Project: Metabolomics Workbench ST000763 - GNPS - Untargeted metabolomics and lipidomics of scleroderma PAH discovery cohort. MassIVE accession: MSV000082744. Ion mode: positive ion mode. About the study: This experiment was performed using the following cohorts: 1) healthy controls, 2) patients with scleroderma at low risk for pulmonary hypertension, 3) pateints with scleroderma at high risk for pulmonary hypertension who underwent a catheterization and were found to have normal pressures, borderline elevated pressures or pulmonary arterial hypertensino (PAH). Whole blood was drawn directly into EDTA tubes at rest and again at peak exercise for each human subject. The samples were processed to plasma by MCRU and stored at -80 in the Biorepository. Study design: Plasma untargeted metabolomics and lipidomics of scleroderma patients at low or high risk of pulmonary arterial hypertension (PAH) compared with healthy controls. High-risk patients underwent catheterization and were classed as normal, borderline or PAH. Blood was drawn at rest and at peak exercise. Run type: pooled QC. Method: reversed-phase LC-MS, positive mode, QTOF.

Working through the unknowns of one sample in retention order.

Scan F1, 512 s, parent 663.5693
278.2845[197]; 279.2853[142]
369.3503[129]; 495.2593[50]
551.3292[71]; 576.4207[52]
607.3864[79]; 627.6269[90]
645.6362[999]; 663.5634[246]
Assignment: The ion is C45H75O3+. This scan alone may not settle the call. Some main peaks are unassigned, so the spectrum may be mixed.

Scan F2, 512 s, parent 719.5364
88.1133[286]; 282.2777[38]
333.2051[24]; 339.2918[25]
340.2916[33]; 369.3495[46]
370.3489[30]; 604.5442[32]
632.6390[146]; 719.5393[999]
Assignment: The ion is C45H76KO4+. Another ion of the same compound would help confirm this.

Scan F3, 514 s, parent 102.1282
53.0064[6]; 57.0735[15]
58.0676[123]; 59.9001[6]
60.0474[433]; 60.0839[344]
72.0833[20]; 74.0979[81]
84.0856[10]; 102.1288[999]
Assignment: Best ion formula, uncertain: C6H16N+.

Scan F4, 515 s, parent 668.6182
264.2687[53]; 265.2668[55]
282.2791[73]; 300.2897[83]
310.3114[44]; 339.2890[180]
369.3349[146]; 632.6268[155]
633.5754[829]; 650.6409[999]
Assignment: Best ion formula, uncertain: C41H82NO5+. This scan alone may not settle the call.

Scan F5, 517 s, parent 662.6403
264.2679[194] C18H34N+; 278.2845[137] C19H36N+
282.2784[33]; 296.2936[22]
429.3727[38]; 445.3719[30]
614.6225[22]; 626.6224[85] C43H80NO+
644.6328[999] C43H82NO2+; 662.6392[401] C43H84NO3+ precursor
Assignment: A weak lead: Cer 43:2;O2, C43H83NO3, [M+H]+.

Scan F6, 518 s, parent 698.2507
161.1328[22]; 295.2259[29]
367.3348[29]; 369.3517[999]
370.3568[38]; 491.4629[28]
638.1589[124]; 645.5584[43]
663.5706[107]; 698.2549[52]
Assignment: Likely siloxane background ion. This scan alone may not settle the call.

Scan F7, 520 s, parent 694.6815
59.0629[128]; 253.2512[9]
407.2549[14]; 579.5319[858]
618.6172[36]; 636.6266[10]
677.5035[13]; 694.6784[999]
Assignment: Likely inorganic or metal-containing ion.

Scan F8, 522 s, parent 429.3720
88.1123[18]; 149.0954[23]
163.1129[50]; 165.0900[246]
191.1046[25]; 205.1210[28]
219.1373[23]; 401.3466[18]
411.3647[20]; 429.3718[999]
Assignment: The ion is C29H49O2+.

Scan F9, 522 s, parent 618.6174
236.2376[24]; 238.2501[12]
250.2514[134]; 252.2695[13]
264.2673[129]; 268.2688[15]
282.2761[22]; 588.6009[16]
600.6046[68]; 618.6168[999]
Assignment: The ion is C41H80NO2+. This scan alone may not settle the call.

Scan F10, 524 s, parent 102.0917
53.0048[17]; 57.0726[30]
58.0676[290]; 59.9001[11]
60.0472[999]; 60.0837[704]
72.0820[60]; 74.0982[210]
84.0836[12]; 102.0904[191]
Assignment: Best ion formula, uncertain: C5H12NO+.

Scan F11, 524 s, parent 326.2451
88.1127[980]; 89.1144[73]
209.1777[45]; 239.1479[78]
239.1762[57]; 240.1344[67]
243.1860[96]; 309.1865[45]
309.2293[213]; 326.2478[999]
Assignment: Fragments with one fitting formula: 88.1127 C5H14N+. Candidate ion formulas, none certain: C15H37NO4P+ (38% of fragment height). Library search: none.

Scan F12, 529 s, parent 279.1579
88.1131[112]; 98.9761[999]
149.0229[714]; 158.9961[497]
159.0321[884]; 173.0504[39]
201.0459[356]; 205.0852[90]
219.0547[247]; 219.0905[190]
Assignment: Likely calcium adduct ion: CaC10H27N2O4+.

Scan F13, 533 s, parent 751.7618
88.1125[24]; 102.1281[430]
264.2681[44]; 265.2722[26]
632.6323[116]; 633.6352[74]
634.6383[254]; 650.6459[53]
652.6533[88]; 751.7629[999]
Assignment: Fragments with one fitting formula: 102.1281 C6H16N+, 88.1125 C5H14N+. Candidate ion formulas, none certain: C48H99N2O3+ (56% of fragment height). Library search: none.

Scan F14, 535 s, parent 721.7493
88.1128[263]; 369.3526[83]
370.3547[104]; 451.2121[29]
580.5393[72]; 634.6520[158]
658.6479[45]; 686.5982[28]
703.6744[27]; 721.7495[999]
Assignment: Fragments with one fitting formula: 88.1128 C5H14N+. Candidate ion formulas, none certain: C47H97N2O2+ (45% of fragment height). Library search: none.

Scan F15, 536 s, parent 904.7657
88.1127[17]; 293.2092[93]
577.5164[297] C37H69O4+; 605.4753[392] C37H65O6+
631.4911[566] C39H67O6+; 845.6277[18]
869.7185[50] C55H97O7+; 887.5714[26]
887.7316[140] C55H99O8+; 904.7531[999] C55H102NO8+ precursor
Assignment: Best ion formula, uncertain: C55H102NO8+.

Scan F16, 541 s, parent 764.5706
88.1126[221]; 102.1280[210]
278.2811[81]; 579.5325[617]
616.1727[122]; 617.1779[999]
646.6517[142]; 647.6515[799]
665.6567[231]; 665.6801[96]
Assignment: Fragments with one fitting formula: 102.1280 C6H16N+, 88.1126 C5H14N+. No formula scored well. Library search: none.

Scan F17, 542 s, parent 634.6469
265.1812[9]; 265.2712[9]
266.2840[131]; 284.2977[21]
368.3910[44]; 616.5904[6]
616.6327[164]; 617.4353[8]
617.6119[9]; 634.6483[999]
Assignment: Best ion formula, uncertain: C42H84NO2+. Another ion of the same compound would help confirm this.

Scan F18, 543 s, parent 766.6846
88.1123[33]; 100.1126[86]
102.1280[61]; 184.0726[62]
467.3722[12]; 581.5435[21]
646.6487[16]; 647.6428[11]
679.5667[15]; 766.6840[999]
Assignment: Fragments with one fitting formula: 102.1280 C6H16N+, 100.1126 C6H14N+, 88.1123 C5H14N+. No formula scored well. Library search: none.

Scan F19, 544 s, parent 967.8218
184.0723[115] C9H12O4+•; 685.5606[20]
880.7000[15]; 907.5867[10]
907.6439[8]; 932.7872[5] C57H107NO6P+
949.7684[5]; 964.6947[6]
967.8173[999] C57H112N2O7P+ precursor
Assignment: Best ion formula, uncertain: C57H112N2O7P+.
Structure candidates for C57H111N2O7P [M+H]+, most likely first: CCCCCCC=CCCCCCCCCCC(=O)OC(C=CCCCCCCCCCCC)C(COP(=O)([O-])OCC[N+](C)(C)C)NC(=O)CCCCCCCCCCCCCCCCC 0.06 | CCCCCCC=CCCCCCCCCCC(=O)OC(C=CCCCCCCCCCCCCC)C(COP(=O)([O-])OCC[N+](C)(C)C)NC(=O)CCCCCCCCCCCCCCC 0.06 | none of these 0.88

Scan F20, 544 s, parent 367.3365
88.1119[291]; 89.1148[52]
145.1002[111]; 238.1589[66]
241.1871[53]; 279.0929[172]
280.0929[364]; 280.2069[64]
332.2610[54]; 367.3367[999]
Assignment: Fragments with one fitting formula: 88.1119 C5H14N+. No formula scored well. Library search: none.

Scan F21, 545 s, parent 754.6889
88.1125[999]; 481.3875[151]
495.4339[197]; 523.4782[484]
551.5026[813] C35H67O4+; 571.4672[106]
577.5115[122]; 577.5276[136]
653.6678[173]; 719.6064[138]
Assignment: The ion is C46H92NO6+. Class: Glycerolipids. This scan alone may not settle the call.

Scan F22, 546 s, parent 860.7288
184.0723[32] C9H12O4+•; 549.4885[67] C35H65O4+
561.4492[64] C35H61O5+; 563.4692[39] C35H63O5+
587.4677[110] C37H63O5+; 589.4807[65] C37H65O5+
601.5189[29] C39H69O4+; 615.5010[66] C39H67O5+
843.7070[279] C53H95O7+; 860.7337[999] C53H98NO7+ precursor
Assignment: Best ion formula, uncertain: C53H98NO7+.

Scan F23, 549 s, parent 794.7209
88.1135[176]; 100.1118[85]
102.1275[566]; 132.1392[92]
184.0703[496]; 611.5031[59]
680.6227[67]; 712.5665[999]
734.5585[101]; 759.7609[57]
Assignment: Fragments with one fitting formula: 132.1392 C7H18NO+, 102.1275 C6H16N+, 100.1118 C6H14N+. No formula scored well. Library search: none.

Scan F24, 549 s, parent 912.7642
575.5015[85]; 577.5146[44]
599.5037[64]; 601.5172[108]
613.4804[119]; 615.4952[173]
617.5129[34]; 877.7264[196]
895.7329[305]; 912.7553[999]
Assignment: Neutral losses: H2O + NH3 to 877.7264. No formula scored well. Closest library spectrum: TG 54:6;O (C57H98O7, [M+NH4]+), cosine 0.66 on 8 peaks; too weak to name it. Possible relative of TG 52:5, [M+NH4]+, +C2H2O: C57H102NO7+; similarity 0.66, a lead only.

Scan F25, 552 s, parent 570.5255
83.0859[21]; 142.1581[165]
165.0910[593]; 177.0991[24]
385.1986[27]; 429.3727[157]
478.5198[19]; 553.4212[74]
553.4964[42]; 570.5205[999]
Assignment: Candidate ion formulas, none certain: C38H68NO2+ (45% of fragment height). If C38H68NO2+: peaks explained: 553.4964 C38H65O2+, 429.3727 C29H49O2+, 165.0910 C10H13O2+, 142.1581 C9H20N+. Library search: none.

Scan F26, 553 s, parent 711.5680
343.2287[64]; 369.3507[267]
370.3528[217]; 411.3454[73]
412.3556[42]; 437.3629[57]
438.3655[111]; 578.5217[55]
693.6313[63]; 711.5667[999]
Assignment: Best ion formula, uncertain: C47H76NaO3+. Another ion of the same compound would help confirm this.

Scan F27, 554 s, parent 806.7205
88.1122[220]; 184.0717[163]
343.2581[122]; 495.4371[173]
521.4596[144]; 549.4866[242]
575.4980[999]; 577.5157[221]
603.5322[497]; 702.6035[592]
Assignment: Best ion formula, uncertain: C50H96NO6+. This scan alone may not settle the call.

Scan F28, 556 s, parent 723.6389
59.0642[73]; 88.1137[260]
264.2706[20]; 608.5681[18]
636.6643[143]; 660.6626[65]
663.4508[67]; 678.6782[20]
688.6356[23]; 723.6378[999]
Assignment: Best ion formula, uncertain: C47H83N2O3+. Another ion of the same compound would help confirm this.

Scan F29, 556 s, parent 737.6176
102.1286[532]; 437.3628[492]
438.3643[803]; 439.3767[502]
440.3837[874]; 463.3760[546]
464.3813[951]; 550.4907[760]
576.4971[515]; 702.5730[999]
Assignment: Best ion formula, uncertain: C47H81N2O4+. Another ion of the same compound would help confirm this.

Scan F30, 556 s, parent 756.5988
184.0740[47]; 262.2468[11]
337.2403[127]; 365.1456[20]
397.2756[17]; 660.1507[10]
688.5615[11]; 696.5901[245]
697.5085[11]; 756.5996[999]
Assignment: Candidate ion formulas, none certain: C43H82NO9+ (72% of fragment height). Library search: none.
